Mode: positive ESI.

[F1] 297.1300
67.055 4 [C5H7+]
81.070 3 [C6H9+]
95.085 71 [C7H11+]
113.096 6 [C7H13O+]
155.106 9 [C9H15O2+]
215.128 8 [C11H19O4+ (loss of C2H3NaO2)]
237.110 39 [C11H18NaO4+ (loss of C2H4O2)]
237.144 3
245.129 3
297.131 100 [C13H22NaO6+ (precursor)]
Call: C13H22NaO6+; most likely C13H22O6 as [M+Na]+. No structure assigned. Estimated probability 0.85. Observed at 268 s.
Chance of each structure for C13H22O6 [M+Na]+: 5% (3,5-diacetyloxy-2,4-dimethylpentyl) acetate, CC(=O)OCC(C)C(OC(C)=O)C(C)COC(C)=O | 5% 2,2-bis(acetyloxymethyl)pentyl acetate, CCCC(COC(C)=O)(COC(C)=O)COC(C)=O | 4% 4,7-diacetyloxyheptyl acetate, CC(=O)OCCCC(CCCOC(C)=O)OC(C)=O | 86% none of these

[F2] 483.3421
59.050 100 [C3H7O+]
76.039 11 [C2H6NO2+]
89.060 13
117.091 30 [C6H13O2+]
145.101 15 [C11H13+]
319.241 11 [C24H31+]
337.252 18 [C24H33O+]
412.285 40 [C26H38NO3+ (loss of H9NO3)]
423.198 9
430.295 20 [C26H40NO4+ (loss of 2 H2O + NH3)]
Call: Likely glycocholic acid, CC(CCC(=O)NCC(=O)O)C1CCC2C3C(O)CC4CC(O)CCC4(C)C3CC(O)C12C or a close isomer (C26H43NO6, [M+NH4]+). Estimated probability 0.75. Observed at 271 s.
Chance of each structure for C26H43NO6 [M+NH4]+: 9% glycocholic acid, CC(CCC(=O)NCC(=O)O)C1CCC2C3C(O)CC4CC(O)CCC4(C)C3CC(O)C12C | 5% CC(CCC(=O)NCC(=O)O)C1CCC2C3(O)CCC4CC(O)CCC4(C)C3CC(O)C12C | 86% none of these

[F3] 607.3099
73.029 13 [C3H5O2+]
87.044 11 [C4H7O2+]
89.060 41
133.086 21
148.076 22 [C9H10NO+]
166.086 100 [C9H12NO2+]
167.090 14
180.102 12 [C10H14NO2+]
291.170 18 [C16H23N2O3+]
431.278 15 [C26H39O5+]
Call: C33H43N4O7+; most likely C33H42N4O7 as [M+H]+. No structure assigned. Likely class: Tetrapyrroles and derivatives. Estimated probability 0.89. Observed at 270 s.

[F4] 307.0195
58.995 11 [C2H3S+]
86.990 9 [C3H3OS+]
105.000 5 [C3H5O2S+]
141.978 5 [C5H4NS2+]
203.027 38 [C10H7N2OS+]
219.989 80 [C10H6NOS2+ (loss of C3H5NO2)]
220.991 4
229.043 7 [C12H9N2OS+ (loss of CH2O2S)]
261.015 48 [C12H9N2OS2+ (loss of CH2O2)]
307.020 100 [C13H11N2O3S2+ (precursor)]
Call: Tentatively O=C(O)C1CSC(c2csc(-c3ccccc3O)n2)=N1 (C13H10N2O3S2, [M+H]+). Likely class: Carboxylic acids and derivatives. Estimated probability 0.55. Observed at 270 s.
Chance of each structure for C13H10N2O3S2 [M+H]+: 55% O=C(O)C1CSC(c2csc(-c3ccccc3O)n2)=N1 | 6% C=COc1ccc2nc(C3=NC(C(=O)O)CS3)sc2c1 | 3% O=C(O)C1CSC(C=Cc2nc3ccc(O)cc3s2)=N1 | 36% none of these

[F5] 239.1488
59.050 5 [C3H7O+]
89.060 100 [C4H9O2+]
95.085 5 [C7H11+]
105.034 8 [C7H5O+]
123.080 5 [C8H11O+]
133.086 38
163.075 8
198.001 11
216.012 11
221.154 6
Call: Likely pentaethylene glycol, OCCOCCOCCOCCOCCO or a close isomer (C10H22O6, [M+H]+). Likely class: Organooxygen compounds. Estimated probability 0.70. Observed at 268 s.
Chance of each structure for C10H22O6 [M+H]+: 33% pentaethylene glycol, OCCOCCOCCOCCOCCO | 67% none of these

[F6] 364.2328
71.049 12 [C4H7O+]
81.070 16 [C6H9+]
85.065 100 [C5H9O+]
93.070 16 [C7H9+]
95.085 12 [C7H11+]
107.086 25 [C8H11+]
121.101 14
149.132 54 [C11H17+]
167.143 26 [C11H19O+]
227.164 22 [C13H23O3+]
Call: Best ion formula, uncertain: C17H34NO7+. Estimated probability 0.63. Observed at 268 s.

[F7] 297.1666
67.055 10 [C5H7+]
81.070 18 [C6H9+]
85.065 8 [C5H9O+]
95.085 83 [C7H11+]
99.080 9 [C6H11O+]
155.143 8 [C10H19O+]
232.928 8
237.110 30 [C11H18NaO4+ (loss of C3H8O)]
237.146 19 [C12H22NaO3+ (loss of C2H4O2)]
297.166 100 [C14H26NaO5+ (precursor)]
Call: C14H26NaO5+; most likely C14H26O5 as [M+Na]+. No structure assigned. A better scan would help confirm this. Estimated probability 0.75. Observed at 266 s.

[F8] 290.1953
71.049 79 [C4H7O+]
81.070 7 [C6H9+]
83.086 10 [C6H11+]
93.070 14 [C7H9+]
95.085 69 [C7H11+]
107.085 22 [C8H11+]
109.101 8 [C8H13+]
135.117 63 [C10H15+]
153.127 100 [C10H17O+]
213.148 22 [C12H21O3+ (loss of C2H7NO2)]
Call: C14H28NO5+; most likely C14H24O5 as [M+NH4]+. No structure assigned. Estimated probability 0.83. Observed at 272 s.

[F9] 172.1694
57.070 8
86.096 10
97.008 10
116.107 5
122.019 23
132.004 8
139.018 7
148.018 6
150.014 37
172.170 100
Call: C10H22NO+; most likely C10H21NO as [M+H]+. No structure assigned. Observed at 279 s.

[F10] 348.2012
67.055 11 [C5H7+]
81.070 17 [C6H9+]
83.049 27 [C5H7O+]
93.070 13 [C7H9+]
107.085 15 [C8H11+]
109.101 23 [C8H13+]
151.112 100 [C10H15O+]
200.074 13
211.133 71 [C12H19O3+]
212.074 25
Call: Best ion formula, uncertain: C16H30NO7+. Estimated probability 0.84. Observed at 274 s.
Chance of each structure for C16H26O7 [M+NH4]+: 25% Picrocrocin, CC1=C(C=O)C(C)(C)CC(OC2OC(CO)C(O)C(O)C2O)C1 | 10% Schizonepetoside C, CC(COC1OC(CO)C(O)C(O)C1O)=C1CCC(C)CC1=O | 5% Iridodial glucoside, CC1=COC(OC2OC(CO)C(O)C(O)C2O)C2C(C)CCC12 | 60% none of these

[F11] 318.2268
81.070 89 [C6H9+]
93.070 47 [C7H9+]
95.086 62 [C7H11+]
107.085 46 [C8H11+]
135.117 53 [C10H15+]
137.132 46 [C10H17+]
161.133 55 [C12H17+]
163.148 55 [C12H19+]
227.095 100
245.106 58
Call: C16H32NO5+; most likely C16H28O5 as [M+NH4]+. No structure assigned. A better scan would help confirm this. Estimated probability 0.91. Observed at 273 s.

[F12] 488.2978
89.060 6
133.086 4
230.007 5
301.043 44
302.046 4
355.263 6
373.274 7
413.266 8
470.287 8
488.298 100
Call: Best ion formula, uncertain: C26H43NNaO6+. Observed at 270 s.

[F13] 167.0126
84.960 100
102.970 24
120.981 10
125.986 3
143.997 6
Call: Likely inorganic or metal-containing ion. Estimated probability 0.80. Observed at 280 s.

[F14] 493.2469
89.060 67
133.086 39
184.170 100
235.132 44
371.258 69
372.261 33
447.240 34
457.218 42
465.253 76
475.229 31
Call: Neutral losses: CO to 465.253, CH2O2 to 447.240. By mass alone: 89.060 C4H9O2+. Possible markers: 89.060 (polyethylene glycol unit). Observed at 275 s.

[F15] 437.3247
71.049 66 [C4H7O+]
81.070 40 [C6H9+]
95.085 100 [C7H11+]
113.096 45 [C7H13O+]
133.101 41
213.164 58 [C16H21+]
365.283 99 [C26H37O+ (loss of H8O4)]
377.157 45
383.294 86 [C26H39O2+ (loss of 3 H2O)]
401.305 66 [C26H41O3+ (loss of 2 H2O)]
Call: C26H45O5+; most likely C26H44O5 as [M+H]+. No structure assigned. Likely class: Steroids and steroid derivatives. Estimated probability 0.75. Observed at 271 s.

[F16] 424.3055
243.138 24
245.153 13
271.169 19
307.241 19 [C23H31+]
317.226 12
335.236 37 [C24H31O+ (loss of H11NO4)]
353.248 100 [C24H33O2+ (loss of H9NO3)]
370.246 16
371.257 40 [C24H35O3+ (loss of 2 H2O + NH3)]
389.268 28 [C24H37O4+ (loss of H2O + NH3)]
Call: Tentatively 7-Ketodeoxycholic acid, CC(CCC(=O)O)C1CCC2C3C(=O)CC4CC(O)CCC4(C)C3CC(O)C12C (C24H38O5, [M+NH4]+). Likely class: Steroids and steroid derivatives. Estimated probability 0.65. Observed at 276 s.
Chance of each structure for C24H38O5 [M+NH4]+: 65% 7-Ketodeoxycholic acid, CC(CCC(=O)O)C1CCC2C3C(=O)CC4CC(O)CCC4(C)C3CC(O)C12C | 35% none of these

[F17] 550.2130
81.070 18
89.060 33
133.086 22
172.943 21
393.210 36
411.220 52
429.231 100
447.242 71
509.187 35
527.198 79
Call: By mass alone: 89.060 C4H9O2+, 81.070 C6H9+. Possible markers: 89.060 (polyethylene glycol unit). Observed at 270 s.

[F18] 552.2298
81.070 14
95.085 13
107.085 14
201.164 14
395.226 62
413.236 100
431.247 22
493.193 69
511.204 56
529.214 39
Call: By mass alone: 107.085 C8H11+, 95.085 C7H11+, 81.070 C6H9+. Observed at 279 s.

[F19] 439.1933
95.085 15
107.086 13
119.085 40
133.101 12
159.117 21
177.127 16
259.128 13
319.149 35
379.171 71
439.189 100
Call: By mass alone: 159.117 C12H15+, 119.085 C9H11+, 107.086 C8H11+, 95.085 C7H11+. Formula candidates: C26H31O4S+ (score 0.30, explains 95%); C17H31N2O11+ (score 0.13, explains 92%). Observed at 273 s.

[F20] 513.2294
81.070 22 [C6H9+]
83.049 79 [C5H7O+]
131.086 29 [C10H11+]
145.101 35 [C11H13+]
147.117 43 [C11H15+]
173.133 24 [C13H17+]
191.143 43 [C13H19O+]
393.187 26 [C19H30NaO7+]
453.209 59 [C21H34NaO9+ (loss of C2H4O2)]
513.229 100 [C23H38NaO11+ (precursor)]
Call: C23H38NaO11+; most likely C23H38O11 as [M+Na]+. No structure assigned. Another ion of the same compound would help confirm this. Estimated probability 0.75. Observed at 279 s.

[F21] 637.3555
73.029 4 [C3H5O2+]
79.054 4 [C6H7+]
81.034 5 [C5H5O+]
87.044 5 [C4H7O2+]
89.060 23 [C4H9O2+]
133.086 11
163.075 4
461.324 100 [C26H46NaO5+]
462.327 13
637.355 10 [C32H54NaO11+ (precursor)]
Call: C32H54NaO11+; most likely C32H54O11 as [M+Na]+. No structure assigned. Likely class: Steroids and steroid derivatives. Another ion of the same compound would help confirm this. Estimated probability 0.86. Observed at 267 s.

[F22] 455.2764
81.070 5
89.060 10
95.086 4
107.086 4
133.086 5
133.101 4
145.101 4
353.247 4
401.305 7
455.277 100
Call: By mass alone: 145.101 C11H13+, 107.086 C8H11+, 95.086 C7H11+, 89.060 C4H9O2+, 81.070 C6H9+. Possible markers: 89.060 (polyethylene glycol unit). Observed at 265 s.

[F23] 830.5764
79.054 16 [C6H7+]
81.034 27 [C5H5O+]
243.138 30 [C16H19O2+]
307.241 23 [C23H31+]
335.236 21 [C24H31O+]
353.248 92 [C24H33O2+]
371.258 40 [C24H35O3+]
389.268 68 [C24H37O4+]
407.279 100 [C24H39O5+]
427.245 54
Call: Tentatively 3-alpha-7-beta-12-keto, CC(CCC(=O)O)C1CCC2C3C(O)CC4CC(O)CCC4(C)C3CC(=O)C12C (C24H38O5, [2M+NH4]+). Likely class: Steroids and steroid derivatives. Another ion of the same compound would help confirm this. Estimated probability 0.67. Observed at 278 s.

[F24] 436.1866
81.070 19 [C6H9+]
95.086 19 [C7H11+]
97.065 17 [C6H9O+]
174.037 19
271.170 18 [C18H23O2+]
279.062 52
299.138 100 [C17H19N2O3+]
335.237 24
353.248 60
371.258 19
Call: C24H26N3O5+; most likely C24H25N3O5 as [M+H]+. No structure assigned. A better scan would help confirm this. Estimated probability 0.82. Observed at 275 s.

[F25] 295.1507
71.049 29 [C4H7O+]
83.086 4 [C6H11+]
93.070 6 [C7H9+]
95.085 18 [C7H11+]
107.085 8 [C8H11+]
135.117 24 [C10H15+]
153.127 31 [C10H17O+]
175.109 8 [C10H16NaO+]
235.130 53 [C12H20NaO3+ (loss of C2H4O2)]
295.151 100 [C14H24NaO5+ (precursor)]
Call: C14H24NaO5+; most likely C14H24O5 as [M+Na]+. No structure assigned. A better scan would help confirm this. Estimated probability 0.81. Observed at 271 s.

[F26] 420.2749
81.070 34 [C6H9+]
95.085 58 [C7H11+]
145.101 47 [C11H13+]
147.117 85 [C11H15+]
187.148 62 [C14H19+]
223.168 37 [C14H23O2+]
321.221 91 [C23H29O+ (loss of CH9NO4)]
349.216 52 [C24H29O2+ (loss of H9NO3)]
367.227 100 [C24H31O3+ (loss of 2 H2O + NH3)]
385.237 98 [C24H33O4+ (loss of H2O + NH3)]
Call: Likely Dehydrocholic acid, CC(CCC(=O)O)C1CCC2C3C(=O)CC4CC(=O)CCC4(C)C3CC(=O)C12C or a close isomer (C24H34O5, [M+NH4]+). Likely class: Steroids and steroid derivatives. Estimated probability 0.82. Observed at 270 s.
Chance of each structure for C24H34O5 [M+NH4]+: 18% Dehydrocholic acid, CC(CCC(=O)O)C1CCC2C3C(=O)CC4CC(=O)CCC4(C)C3CC(=O)C12C | 9% CC(CCC(=O)O)C1CCC2C3CC(=O)C4CC(=O)CCC4(C)C3CC(=O)C12C | 3% 3,12,15-Trioxo-5beta-cholan-24-oic Acid, CC(CCC(=O)O)C1CC(=O)C2C3CCC4CC(=O)CCC4(C)C3CC(=O)C12C | 3% CC(CCC(=O)O)C1CCC2C3C(=O)CC4CC(O)CCC45CC35CC(=O)C12C | 67% none of these

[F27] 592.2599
73.029 24 [C3H5O2+]
81.070 23 [C6H9+]
87.044 33 [C4H7O2+]
89.060 100 [C4H9O2+]
95.086 16 [C7H11+]
133.086 50
199.021 90
293.098 30
435.256 27
453.269 36
Call: Best ion formula, uncertain: C26H42NO14+. Estimated probability 0.53. Observed at 274 s.

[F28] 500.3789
57.034 6 [C3H5O+]
59.050 100 [C3H7O+]
99.080 2
115.075 3
117.091 38 [C6H13O2+]
175.133 13 [C9H19O3+]
233.175 4
447.347 2
Call: [M+NH4]+ of C24H50O9, probably PPG (8), CC(O)COC(C)COC(C)COC(C)COC(C)COC(C)COC(C)COC(C)CO. Likely class: Organooxygen compounds. Estimated probability 0.72. Observed at 272 s.
Chance of each structure for C24H50O9 [M+NH4]+: 72% PPG (8), CC(O)COC(C)COC(C)COC(C)COC(C)COC(C)COC(C)COC(C)CO | 6% CC(O)COC(C)COC(C)COC(C)COCC(C)OCC(C)OCC(C)OCC(C)O | 22% none of these

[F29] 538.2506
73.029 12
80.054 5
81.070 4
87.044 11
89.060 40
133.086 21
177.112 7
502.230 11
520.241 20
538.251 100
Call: Neutral losses: H2O to 520.241, 2 H2O to 502.230. Formula candidates: C23H40NO13+ (score 0.80, explains 88%). Top candidate: [M+H]+ of C23H39NO13. If C23H40NO13+: peaks explained: 520.241 C23H38NO12+, 502.230 C23H36NO11+, 177.112 C8H17O4+, 89.060 C4H9O2+, 87.044 C4H7O2+, 81.070 C6H9+, 73.029 C3H5O2+. Observed at 267 s.

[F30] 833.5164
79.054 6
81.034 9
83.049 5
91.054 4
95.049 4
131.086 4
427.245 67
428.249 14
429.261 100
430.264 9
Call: By mass alone: 81.034 C5H5O+, 79.054 C6H7+. Observed at 278 s.

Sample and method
Species: Homo sapiens
Instrument: Q Exactive
Study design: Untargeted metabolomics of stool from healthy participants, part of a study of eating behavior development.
Run details: clinical group: healthy; material: stool; method: C18 RP-UHPLC, Q Exactive, positive mode; extract: ethanol-water (9:1)
Dataset: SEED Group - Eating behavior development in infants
